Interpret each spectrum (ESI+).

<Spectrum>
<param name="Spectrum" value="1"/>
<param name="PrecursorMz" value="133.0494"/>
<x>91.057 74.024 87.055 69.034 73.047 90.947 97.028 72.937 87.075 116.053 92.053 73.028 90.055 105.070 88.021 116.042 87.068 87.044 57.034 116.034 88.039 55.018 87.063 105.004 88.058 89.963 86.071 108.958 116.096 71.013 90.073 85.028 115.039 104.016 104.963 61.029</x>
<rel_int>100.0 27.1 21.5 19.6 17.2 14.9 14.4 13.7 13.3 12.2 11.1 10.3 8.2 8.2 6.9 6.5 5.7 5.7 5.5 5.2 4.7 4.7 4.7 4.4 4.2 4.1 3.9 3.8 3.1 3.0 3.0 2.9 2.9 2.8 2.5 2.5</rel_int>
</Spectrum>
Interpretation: Ion formula probably C5H9O4+. Much of the strong signal is not assigned to this ion. RT = 135 s

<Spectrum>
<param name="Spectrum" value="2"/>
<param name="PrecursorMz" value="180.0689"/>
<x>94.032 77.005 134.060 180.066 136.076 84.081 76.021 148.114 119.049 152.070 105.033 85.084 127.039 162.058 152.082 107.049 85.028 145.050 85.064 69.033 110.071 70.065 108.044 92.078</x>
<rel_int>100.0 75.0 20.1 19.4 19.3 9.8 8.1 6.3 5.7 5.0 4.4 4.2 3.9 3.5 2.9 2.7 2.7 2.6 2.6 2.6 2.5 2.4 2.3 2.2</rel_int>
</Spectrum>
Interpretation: Candidate ion formulas, none certain: C6H14NO3S+ (score 0.70, explains 52%). The first would be C6H13NO3S as [M+H]+. Assuming C6H14NO3S+: fragment formulas: 94.032 C2H8NOS+, 84.081 C5H10N+, 77.005 C2H5OS+, 76.021 C2H6NS+. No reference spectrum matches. RT = 128 s

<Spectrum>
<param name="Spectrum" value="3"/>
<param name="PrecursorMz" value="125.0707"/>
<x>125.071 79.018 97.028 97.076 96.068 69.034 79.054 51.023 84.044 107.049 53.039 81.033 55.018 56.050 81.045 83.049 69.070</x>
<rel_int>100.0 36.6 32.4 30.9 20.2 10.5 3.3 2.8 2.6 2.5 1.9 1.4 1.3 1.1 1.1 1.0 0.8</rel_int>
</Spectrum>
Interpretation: Likely formula C6H8N2O ([M+H]+, ion C6H9N2O+). This scan alone may not settle the call. RT = 140 s.
Assigned peaks: 125.071 precursor; 97.076 C5H9N2+ (CO lost); 84.044 C4H6NO+ (C2H3N lost); 79.018 C5H3O+ (CH6N2 lost); 69.034 C4H5O+ (C2H4N2 lost); 53.039 C4H5+ (C2H4N2O lost); 51.023 C4H3+ (C2H6N2O lost)

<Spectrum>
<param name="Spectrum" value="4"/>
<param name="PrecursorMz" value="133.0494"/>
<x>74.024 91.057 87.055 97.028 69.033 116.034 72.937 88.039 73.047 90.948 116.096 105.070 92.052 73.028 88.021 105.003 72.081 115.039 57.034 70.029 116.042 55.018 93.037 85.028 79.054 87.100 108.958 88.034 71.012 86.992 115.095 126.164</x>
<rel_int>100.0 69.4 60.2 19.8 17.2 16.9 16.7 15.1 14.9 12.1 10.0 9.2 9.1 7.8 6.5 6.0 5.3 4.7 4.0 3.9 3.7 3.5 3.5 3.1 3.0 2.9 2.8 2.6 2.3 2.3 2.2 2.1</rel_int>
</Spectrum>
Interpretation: Ion formula probably C5H9O4+. Much of the strong signal is not assigned to this ion. RT = 142 s

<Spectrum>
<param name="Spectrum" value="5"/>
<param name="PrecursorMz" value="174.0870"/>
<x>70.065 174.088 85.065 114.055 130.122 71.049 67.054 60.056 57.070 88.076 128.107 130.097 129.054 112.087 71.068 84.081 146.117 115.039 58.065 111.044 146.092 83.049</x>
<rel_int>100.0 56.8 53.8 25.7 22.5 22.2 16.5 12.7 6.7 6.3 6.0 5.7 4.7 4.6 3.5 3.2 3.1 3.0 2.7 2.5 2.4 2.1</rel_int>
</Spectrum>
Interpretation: Likely formula C6H11N3O3 ([M+H]+, ion C6H12N3O3+). RT = 138 s.
Assigned peaks: 174.088 precursor; 130.097 C5H12N3O+ (CO2 lost); 114.055 C5H8NO2+ (CH4N2O lost); 112.087 C5H10N3+ (CH2O3 lost); 88.076 C4H10NO+ (C2H2N2O2 lost); 85.065 C5H9O+ (CH3N3O2 lost); 71.049 C4H7O+; 70.065 C4H8N+; 67.054 C5H7+; 57.070 C4H9+
Chance of each structure for C6H11N3O3 [M+H]+: 2-oxoarginine, N=C(N)NCCCC(=O)C(=O)O 38%; 5-(hydrazinylmethylideneamino)-2-oxopentanoic acid, NN=CNCCCC(=O)C(=O)O 6%; not listed 56%

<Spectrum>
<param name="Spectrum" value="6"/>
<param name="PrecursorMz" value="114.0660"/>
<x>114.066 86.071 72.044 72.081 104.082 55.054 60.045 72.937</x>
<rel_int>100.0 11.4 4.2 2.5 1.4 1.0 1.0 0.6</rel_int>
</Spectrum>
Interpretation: The ion is C4H8N3O+. RT = 140 s.
Assigned peaks: 114.066 precursor; 86.071 C3H8N3+ (CO lost); 72.044 C3H6NO+ (CH2N2 lost); 60.045 C2H6NO+ (C2H2N2 lost)
Chance of each structure: Creatine, CN(CC(=O)O)C(=N)N as [M+H-H2O]+ 30%; Creatinine, CN1CC(=O)NC1=N as [M+H]+ 12%; not listed 58%

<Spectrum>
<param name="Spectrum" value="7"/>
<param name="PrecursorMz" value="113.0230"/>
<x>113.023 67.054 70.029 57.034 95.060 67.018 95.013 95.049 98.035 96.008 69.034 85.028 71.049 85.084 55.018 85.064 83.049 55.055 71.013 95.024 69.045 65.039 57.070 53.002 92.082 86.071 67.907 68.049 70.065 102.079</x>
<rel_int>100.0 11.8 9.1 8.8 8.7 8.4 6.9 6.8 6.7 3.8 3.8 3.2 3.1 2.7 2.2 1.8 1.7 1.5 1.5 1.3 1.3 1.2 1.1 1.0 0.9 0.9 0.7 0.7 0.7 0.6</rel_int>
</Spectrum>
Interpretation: The ion is C5H5O3+. May be an in-source fragment. RT = 137 s

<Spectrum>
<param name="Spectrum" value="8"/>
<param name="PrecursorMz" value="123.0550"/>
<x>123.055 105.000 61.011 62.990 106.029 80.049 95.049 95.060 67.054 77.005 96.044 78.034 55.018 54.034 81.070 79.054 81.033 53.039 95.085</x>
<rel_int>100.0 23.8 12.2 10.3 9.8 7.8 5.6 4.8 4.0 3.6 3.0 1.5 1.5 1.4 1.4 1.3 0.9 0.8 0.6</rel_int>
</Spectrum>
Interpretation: Likely formula C6H6N2O ([M+H]+, ion C6H7N2O+). RT = 132 s

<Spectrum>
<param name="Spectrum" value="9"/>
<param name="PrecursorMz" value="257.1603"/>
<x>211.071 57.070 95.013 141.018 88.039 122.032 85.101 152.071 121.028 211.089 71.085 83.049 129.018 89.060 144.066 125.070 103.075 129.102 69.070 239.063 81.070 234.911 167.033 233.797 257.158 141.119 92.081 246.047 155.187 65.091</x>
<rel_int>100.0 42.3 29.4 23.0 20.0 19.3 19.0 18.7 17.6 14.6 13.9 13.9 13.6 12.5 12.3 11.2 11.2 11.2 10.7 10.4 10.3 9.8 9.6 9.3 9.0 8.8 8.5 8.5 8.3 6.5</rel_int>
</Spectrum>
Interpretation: Likely formula C11H20N4O3 ([M+H]+, ion C11H21N4O3+). Class: Carboxylic acids and derivatives. This scan alone may not settle the call. RT = 129 s.
Assigned peaks: 257.158 precursor; 152.071 C8H10NO2+; 144.066 C6H10NO3+; 129.102 C6H13N2O+; 125.070 C6H9N2O+; 121.028 C7H5O2+; 103.075 C5H11O2+; 95.013 C5H3O2+; 88.039 C3H6NO2+; 85.101 C6H13+; 83.049 C5H7O+; 81.070 C6H9+; 71.085 C5H11+; 69.070 C5H9+; 57.070 C4H9+

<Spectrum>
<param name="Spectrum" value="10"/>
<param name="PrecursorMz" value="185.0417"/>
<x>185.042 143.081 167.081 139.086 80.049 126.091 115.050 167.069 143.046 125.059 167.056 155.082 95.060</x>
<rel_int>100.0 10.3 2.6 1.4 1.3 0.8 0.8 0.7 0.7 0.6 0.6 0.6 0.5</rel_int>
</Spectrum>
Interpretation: Ion formula probably C6H10NaO5+. This scan alone may not settle the call. RT = 133 s

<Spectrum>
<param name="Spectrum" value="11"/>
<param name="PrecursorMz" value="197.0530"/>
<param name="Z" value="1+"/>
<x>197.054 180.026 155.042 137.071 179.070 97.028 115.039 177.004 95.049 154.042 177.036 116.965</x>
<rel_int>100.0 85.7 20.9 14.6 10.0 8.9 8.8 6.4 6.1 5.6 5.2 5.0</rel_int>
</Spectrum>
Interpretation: Ion formula probably C6H10N2NaO4+. RT = 144 s.
Assigned peaks: 197.054 precursor; 180.026 C6H7NNaO4+ (NH3 lost); 155.042 C4H8N2NaO3+ (C2H2O lost); 115.039 C5H7O3+ (CH3N2NaO lost); 97.028 C5H5O2+; 95.049 C6H7O+

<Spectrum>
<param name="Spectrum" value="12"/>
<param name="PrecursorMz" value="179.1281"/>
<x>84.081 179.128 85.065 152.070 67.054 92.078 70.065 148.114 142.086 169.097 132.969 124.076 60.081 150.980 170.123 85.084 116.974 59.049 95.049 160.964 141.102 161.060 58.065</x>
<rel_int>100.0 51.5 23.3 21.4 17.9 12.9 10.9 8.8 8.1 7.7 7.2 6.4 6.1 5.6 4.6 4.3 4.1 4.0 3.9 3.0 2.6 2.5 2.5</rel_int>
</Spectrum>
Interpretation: Ion formula probably C9H15N4+. The call may need more than this one scan. RT = 133 s.
Assigned peaks: 179.128 precursor; 84.081 C5H10N+ (C4H5N3 lost); 70.065 C4H8N+; 67.054 C5H7+; 60.081 C3H10N+

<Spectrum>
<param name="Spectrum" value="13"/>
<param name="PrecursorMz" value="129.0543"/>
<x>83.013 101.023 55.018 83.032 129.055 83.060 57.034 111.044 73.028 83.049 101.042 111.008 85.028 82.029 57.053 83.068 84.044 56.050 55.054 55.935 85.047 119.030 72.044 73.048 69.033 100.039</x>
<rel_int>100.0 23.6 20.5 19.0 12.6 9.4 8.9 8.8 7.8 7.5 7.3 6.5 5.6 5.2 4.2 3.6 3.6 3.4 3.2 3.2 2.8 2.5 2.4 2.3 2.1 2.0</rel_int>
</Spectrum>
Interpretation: Likely formula C6H8O3 ([M+H]+, ion C6H9O3+). RT = 142 s.
Assigned peaks: 129.055 precursor; 111.044 C6H7O2+ (H2O lost); 101.023 C4H5O3+ (C2H4 lost); 85.028 C4H5O2+ (C2H4O lost); 83.049 C5H7O+ (CH2O2 lost); 83.013 C4H3O2+ (C2H6O lost); 73.028 C3H5O2+ (C3H4O lost); 57.034 C3H5O+ (C3H4O2 lost); 55.018 C3H3O+ (C3H6O2 lost)

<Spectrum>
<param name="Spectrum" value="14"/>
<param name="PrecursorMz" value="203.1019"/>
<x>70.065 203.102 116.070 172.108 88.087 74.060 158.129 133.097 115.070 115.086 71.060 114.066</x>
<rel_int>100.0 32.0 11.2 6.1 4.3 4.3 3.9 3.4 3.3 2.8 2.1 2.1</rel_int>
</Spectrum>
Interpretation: Likely formula C8H14N2O4 ([M+H]+, ion C8H15N2O4+). Class: Carboxylic acids and derivatives. RT = 142 s.
Assigned peaks: 203.102 precursor; 116.070 C5H10NO2+ (C3H5NO2 lost); 74.060 C3H8NO+; 70.065 C4H8N+

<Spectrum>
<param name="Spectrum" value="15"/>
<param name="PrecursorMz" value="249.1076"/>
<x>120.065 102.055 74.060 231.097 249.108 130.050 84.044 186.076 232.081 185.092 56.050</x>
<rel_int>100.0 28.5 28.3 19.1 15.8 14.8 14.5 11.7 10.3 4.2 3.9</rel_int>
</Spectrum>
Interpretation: [M+H]+ of C9H16N2O6, probably gamma-glutamylthreonine, CC(O)C(NC(=O)CCC(N)C(=O)O)C(=O)O. Class: Carboxylic acids and derivatives. RT = 144 s.
Assigned peaks: 249.108 precursor; 232.081 C9H14NO6+ (NH3 lost); 231.097 C9H15N2O5+ (H2O lost); 186.076 C8H12NO4+ (CH5NO2 lost); 185.092 C8H13N2O3+ (CH2O2 + H2O lost); 130.050 C5H8NO3+ (*C(=O)CCC(N)C(=O)O); 120.065 C4H10NO3+ (*NC(C(=O)O)C(C)O); 102.055 C4H8NO2+ (*CCC(N)C(=O)O); 84.044 C4H6NO+; 74.060 C3H8NO+
Chance of each structure for C9H16N2O6 [M+H]+: gamma-glutamylthreonine, CC(O)C(NC(=O)CCC(N)C(=O)O)C(=O)O 77%; not listed 23%

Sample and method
Sample origin: Homo sapiens
Sample: method: LC-MS/MS positive, data-dependent MS2 setting IE2; material: urine; treatment: nonsmokers
Title: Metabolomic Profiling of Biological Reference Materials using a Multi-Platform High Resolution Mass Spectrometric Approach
